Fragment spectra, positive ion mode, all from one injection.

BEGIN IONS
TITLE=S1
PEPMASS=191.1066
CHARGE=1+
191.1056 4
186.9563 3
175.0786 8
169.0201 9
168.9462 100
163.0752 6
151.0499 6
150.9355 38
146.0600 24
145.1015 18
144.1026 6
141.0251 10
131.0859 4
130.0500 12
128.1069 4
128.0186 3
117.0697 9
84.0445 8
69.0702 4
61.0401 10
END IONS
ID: Best ion formula, uncertain: C12H15O2+. Some main peaks are unassigned, so the spectrum may be mixed. RT 5.3 min.

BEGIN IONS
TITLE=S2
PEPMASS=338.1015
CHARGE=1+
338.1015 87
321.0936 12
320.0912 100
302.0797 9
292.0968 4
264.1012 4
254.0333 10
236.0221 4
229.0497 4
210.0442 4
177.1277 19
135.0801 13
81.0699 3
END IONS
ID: Neutral losses: H2O to 320.0912. Candidate ion formulas, none certain: C11H20N3O7S+, score 0.36. RT 5.4 min.

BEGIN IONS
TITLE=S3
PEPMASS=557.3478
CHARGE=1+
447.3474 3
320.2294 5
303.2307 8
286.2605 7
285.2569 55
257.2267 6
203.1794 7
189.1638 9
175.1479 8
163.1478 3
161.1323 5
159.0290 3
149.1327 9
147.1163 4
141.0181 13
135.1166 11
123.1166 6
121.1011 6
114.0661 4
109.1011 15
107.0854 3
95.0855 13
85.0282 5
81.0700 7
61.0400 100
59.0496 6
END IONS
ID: By mass alone: 161.1323 C12H17+, 149.1327 C11H17+, 135.1166 C10H15+, 123.1166 C9H15+, 121.1011 C9H13+, 109.1011 C8H13+, 95.0855 C7H11+, 81.0700 C6H9+, 59.0496 C3H7O+. RT 4.9 min.

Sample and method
Source: Homo sapiens
Acquired on: Q Exactive
Preparation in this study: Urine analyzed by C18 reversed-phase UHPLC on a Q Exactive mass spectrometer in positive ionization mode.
Material: urine
Method: C18 RP-UHPLC positive mode, Q Exactive
Clinical group: type 1 diabetes
Study: SEED Grants - - Urine
